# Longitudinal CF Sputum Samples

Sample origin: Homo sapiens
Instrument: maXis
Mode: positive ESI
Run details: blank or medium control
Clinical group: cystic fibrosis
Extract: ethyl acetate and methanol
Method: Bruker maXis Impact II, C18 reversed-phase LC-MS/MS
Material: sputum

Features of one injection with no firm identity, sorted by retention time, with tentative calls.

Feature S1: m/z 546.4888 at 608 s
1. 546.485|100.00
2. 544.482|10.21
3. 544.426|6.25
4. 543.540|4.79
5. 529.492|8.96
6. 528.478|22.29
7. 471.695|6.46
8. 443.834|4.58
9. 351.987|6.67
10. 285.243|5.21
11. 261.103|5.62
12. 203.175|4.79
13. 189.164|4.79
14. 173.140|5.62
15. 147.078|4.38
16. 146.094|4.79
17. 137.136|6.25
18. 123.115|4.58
Losses from the precursor: H2O to 528.478. Formula: undetermined. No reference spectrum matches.

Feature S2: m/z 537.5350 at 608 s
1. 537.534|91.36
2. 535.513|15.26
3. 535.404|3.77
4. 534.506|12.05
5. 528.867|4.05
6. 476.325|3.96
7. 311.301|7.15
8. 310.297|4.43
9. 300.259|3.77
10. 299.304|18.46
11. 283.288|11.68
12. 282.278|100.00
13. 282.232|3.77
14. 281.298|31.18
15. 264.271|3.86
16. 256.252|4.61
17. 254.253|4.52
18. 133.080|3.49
Ion formula probably C34H69N2O2+.
Possible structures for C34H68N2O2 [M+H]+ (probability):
- N-[2-(hexadecanoylamino)ethyl]hexadecanamide, CCCCCCCCCCCCCCCC(=O)NCCNC(=O)CCCCCCCCCCCCCCC (0.29)
- other (0.71)

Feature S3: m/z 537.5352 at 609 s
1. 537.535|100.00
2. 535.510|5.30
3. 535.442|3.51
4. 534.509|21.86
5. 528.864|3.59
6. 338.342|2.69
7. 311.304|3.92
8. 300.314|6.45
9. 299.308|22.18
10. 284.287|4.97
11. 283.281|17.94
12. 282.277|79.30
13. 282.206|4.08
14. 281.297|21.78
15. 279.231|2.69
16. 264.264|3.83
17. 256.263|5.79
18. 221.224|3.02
Ion formula probably C34H69N2O2+.
Possible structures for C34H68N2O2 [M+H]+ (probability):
- N-[2-(hexadecanoylamino)ethyl]hexadecanamide, CCCCCCCCCCCCCCCC(=O)NCCNC(=O)CCCCCCCCCCCCCCC (0.20)
- 2-hexyl-N-[2-(2-hexyldecanoylamino)ethyl]decanamide, CCCCCCCCC(CCCCCC)C(=O)NCCNC(=O)C(CCCCCC)CCCCCCCC (0.03)
- other (0.77)

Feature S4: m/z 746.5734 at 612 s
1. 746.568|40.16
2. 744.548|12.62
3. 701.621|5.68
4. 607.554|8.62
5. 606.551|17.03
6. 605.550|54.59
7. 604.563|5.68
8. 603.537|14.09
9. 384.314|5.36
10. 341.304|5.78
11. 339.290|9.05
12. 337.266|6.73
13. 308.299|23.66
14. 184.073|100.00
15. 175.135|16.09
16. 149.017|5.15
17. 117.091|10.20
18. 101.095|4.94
Losses from the precursor: C2H8NO4P to 605.550. Ion formula probably C41H81NO8P+. Likely class: Glycerophospholipids.

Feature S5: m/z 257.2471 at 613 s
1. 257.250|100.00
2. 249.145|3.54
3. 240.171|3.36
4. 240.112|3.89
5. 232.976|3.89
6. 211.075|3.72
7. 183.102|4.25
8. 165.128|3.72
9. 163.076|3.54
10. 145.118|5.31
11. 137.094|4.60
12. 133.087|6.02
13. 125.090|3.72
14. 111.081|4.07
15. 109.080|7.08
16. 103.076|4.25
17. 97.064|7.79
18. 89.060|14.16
By mass alone: 89.060 C4H9O2+. Formula: undetermined. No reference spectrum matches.

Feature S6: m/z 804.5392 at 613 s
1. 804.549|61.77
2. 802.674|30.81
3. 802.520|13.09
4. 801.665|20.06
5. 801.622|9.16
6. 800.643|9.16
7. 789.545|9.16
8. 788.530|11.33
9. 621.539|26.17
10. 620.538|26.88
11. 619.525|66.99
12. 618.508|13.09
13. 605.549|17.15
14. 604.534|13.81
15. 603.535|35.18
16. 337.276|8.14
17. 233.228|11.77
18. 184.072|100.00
Probably PS 36:2;O, C42H78NO11P, as [M+H]+.

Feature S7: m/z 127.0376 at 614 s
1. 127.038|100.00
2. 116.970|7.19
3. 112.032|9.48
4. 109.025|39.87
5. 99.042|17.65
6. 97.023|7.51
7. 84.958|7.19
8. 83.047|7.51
Losses from the precursor: CO to 99.042, CO2 to 83.047. Composition C6H7O3+; not identified further. This scan alone may not settle the call.

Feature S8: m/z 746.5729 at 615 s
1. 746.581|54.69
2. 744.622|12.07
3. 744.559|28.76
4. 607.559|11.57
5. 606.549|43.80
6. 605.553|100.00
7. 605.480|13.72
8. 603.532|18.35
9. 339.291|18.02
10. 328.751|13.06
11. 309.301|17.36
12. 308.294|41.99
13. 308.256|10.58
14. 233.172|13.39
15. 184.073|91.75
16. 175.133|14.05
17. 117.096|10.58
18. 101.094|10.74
Losses from the precursor: C2H8NO4P to 605.553. Formula: undetermined. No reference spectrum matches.

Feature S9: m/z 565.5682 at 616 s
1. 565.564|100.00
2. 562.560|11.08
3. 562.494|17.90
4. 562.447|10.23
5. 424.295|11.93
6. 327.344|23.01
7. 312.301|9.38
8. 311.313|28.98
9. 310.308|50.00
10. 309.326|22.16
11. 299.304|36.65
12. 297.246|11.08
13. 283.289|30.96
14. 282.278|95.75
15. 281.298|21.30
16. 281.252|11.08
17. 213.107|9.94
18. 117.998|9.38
Ion formula probably C36H73N2O2+. The call may need more than this one scan.
Possible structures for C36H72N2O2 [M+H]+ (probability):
- N-[2-(hexadecanoylamino)ethyl]octadecanamide, CCCCCCCCCCCCCCCCCC(=O)NCCNC(=O)CCCCCCCCCCCCCCC (0.08)
- CCCCCCCCCCCCCCCC(=O)NCCN(CC)C(=O)CCCCCCCCCCCCCCC (in silico) (0.04)
- other (0.88)

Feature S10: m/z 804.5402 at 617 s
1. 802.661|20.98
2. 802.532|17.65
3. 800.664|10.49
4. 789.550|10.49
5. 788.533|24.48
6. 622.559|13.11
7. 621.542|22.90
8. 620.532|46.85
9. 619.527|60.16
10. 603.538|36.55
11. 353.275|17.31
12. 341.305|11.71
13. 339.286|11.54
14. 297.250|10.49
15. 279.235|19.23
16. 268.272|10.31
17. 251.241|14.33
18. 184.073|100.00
Probably PS 36:2;O, C42H78NO11P, as [M+H]+.

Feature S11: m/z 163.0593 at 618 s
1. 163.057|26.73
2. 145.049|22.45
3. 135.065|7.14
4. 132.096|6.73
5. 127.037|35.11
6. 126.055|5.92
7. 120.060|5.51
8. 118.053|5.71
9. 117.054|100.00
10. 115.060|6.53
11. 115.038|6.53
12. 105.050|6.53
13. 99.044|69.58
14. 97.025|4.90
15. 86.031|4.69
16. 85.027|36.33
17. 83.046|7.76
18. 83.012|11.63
Losses from the precursor: H2O to 145.049, CH2O2 to 117.054, CH2O2 + H2O to 99.044. By mass alone: 117.054 C5H9O3+. Formula: undetermined. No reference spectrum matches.

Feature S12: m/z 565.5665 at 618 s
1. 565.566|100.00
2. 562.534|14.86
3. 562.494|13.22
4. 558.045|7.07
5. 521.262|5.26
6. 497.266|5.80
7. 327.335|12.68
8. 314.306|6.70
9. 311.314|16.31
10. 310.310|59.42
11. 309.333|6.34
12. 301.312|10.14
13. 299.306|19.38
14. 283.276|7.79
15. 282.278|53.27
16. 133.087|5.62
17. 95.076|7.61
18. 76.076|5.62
Ion formula probably C36H73N2O2+.
Possible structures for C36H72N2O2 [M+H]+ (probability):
- N-[2-(hexadecanoylamino)ethyl]octadecanamide, CCCCCCCCCCCCCCCCCC(=O)NCCNC(=O)CCCCCCCCCCCCCCC (0.22)
- N-[4-(hexadecanoylamino)butyl]hexadecanamide, CCCCCCCCCCCCCCCC(=O)NCCCCNC(=O)CCCCCCCCCCCCCCC (0.12)
- other (0.66)

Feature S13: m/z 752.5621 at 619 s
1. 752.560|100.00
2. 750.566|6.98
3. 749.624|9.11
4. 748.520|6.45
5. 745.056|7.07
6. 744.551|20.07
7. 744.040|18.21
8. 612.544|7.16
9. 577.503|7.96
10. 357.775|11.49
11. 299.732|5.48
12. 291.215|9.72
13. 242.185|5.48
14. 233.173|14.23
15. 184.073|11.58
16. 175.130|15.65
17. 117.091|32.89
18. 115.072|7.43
Ion formula probably C43H79NO7P+. This scan alone may not settle the call.

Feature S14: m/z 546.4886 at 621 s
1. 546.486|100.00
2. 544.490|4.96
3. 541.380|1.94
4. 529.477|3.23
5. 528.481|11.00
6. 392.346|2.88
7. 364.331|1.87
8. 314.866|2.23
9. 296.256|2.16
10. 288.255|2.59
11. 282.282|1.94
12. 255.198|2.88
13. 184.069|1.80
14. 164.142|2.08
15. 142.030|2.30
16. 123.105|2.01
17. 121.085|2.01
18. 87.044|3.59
Losses from the precursor: H2O to 528.481. By mass alone: 121.085 C5H13O3+, 87.044 C4H7O2+. Formula: undetermined. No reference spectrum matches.

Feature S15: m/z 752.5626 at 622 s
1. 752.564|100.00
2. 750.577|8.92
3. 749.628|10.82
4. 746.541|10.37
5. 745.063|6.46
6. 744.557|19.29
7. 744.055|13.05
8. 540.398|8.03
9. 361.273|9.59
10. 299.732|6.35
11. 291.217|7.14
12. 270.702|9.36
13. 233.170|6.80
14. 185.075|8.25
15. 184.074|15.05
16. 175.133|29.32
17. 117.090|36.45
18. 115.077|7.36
Ion formula probably C43H79NO7P+. This scan alone may not settle the call.

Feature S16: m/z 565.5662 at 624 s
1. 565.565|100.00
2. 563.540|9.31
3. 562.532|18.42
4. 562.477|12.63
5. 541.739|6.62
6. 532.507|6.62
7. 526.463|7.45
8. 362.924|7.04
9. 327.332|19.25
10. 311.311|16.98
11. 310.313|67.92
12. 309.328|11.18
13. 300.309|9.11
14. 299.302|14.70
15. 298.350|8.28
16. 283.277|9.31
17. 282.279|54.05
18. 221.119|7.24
Composition C36H73N2O2+; not identified further. This scan alone may not settle the call.

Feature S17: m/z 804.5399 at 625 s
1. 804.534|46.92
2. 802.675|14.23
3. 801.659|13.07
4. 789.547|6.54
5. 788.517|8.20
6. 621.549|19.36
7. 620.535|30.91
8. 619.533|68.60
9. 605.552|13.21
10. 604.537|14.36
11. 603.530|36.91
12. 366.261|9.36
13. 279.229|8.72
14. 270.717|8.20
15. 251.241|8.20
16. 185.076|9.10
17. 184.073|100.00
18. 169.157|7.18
Probably PS 36:2;O, C42H78NO11P, as [M+H]+.

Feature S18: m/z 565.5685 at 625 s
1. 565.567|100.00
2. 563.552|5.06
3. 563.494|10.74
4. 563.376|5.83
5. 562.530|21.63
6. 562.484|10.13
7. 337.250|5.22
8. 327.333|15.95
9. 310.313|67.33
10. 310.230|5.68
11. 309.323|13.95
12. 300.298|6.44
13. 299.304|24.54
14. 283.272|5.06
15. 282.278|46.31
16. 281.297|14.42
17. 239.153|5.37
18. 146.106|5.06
Composition C36H73N2O2+; not identified further. This scan alone may not settle the call.

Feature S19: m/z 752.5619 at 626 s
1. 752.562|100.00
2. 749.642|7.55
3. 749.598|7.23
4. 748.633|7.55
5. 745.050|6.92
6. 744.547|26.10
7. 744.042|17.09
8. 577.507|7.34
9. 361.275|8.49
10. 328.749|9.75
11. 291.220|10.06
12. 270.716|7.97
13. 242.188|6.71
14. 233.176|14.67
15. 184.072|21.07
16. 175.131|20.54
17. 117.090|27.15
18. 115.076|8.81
Ion formula probably C43H79NO7P+. This scan alone may not settle the call.

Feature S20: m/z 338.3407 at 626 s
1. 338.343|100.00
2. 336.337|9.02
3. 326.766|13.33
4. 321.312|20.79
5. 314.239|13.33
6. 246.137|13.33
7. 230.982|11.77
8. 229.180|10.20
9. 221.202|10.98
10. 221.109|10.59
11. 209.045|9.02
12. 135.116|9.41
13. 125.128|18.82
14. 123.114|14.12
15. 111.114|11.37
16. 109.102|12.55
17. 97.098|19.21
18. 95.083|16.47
Losses from the precursor: NH3 to 321.312. Ion formula probably C22H44NO+. Much of the strong signal is not assigned to this ion.

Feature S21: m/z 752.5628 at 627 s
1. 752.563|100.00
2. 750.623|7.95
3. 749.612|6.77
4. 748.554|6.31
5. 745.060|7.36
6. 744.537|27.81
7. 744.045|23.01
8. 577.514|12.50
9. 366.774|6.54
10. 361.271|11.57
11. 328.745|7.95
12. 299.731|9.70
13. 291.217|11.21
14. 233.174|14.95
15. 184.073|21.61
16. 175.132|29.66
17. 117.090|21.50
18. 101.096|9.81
Ion formula probably C43H79NO7P+. This scan alone may not settle the call.

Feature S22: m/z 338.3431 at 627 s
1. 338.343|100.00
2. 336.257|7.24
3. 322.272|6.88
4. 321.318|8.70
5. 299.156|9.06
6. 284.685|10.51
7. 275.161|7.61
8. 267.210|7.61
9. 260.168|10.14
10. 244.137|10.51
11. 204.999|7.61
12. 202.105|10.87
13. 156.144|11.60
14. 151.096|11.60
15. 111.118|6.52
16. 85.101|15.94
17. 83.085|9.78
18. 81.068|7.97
Losses from the precursor: NH3 to 321.318. By mass alone: 85.101 C6H13+, 83.085 C6H11+. Formula: undetermined. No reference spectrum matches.

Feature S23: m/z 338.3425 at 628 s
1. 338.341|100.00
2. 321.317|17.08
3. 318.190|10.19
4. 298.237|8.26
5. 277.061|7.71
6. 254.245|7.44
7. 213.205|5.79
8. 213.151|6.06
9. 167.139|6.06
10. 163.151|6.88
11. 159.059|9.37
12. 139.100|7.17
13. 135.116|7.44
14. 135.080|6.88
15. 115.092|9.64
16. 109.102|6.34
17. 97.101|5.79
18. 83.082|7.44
Losses from the precursor: NH3 to 321.317. Ion formula probably C22H44NO+. The call may need more than this one scan.

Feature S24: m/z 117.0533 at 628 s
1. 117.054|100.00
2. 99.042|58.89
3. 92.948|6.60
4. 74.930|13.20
Losses from the precursor: H2O to 99.042. C5H9O3+; most likely C5H8O3 as [M+H]+. No structure assigned. This scan alone may not settle the call.
Possible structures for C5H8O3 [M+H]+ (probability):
- Levulinic acid, CC(=O)CCC(=O)O (0.21)
- other (0.79)

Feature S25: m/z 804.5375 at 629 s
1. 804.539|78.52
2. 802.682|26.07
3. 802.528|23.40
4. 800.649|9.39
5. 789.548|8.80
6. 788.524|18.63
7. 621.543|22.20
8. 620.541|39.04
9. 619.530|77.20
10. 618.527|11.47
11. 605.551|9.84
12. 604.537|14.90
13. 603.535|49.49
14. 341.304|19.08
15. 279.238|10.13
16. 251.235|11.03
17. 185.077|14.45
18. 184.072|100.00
Probably PS 36:2;O, C42H78NO11P, as [M+H]+.
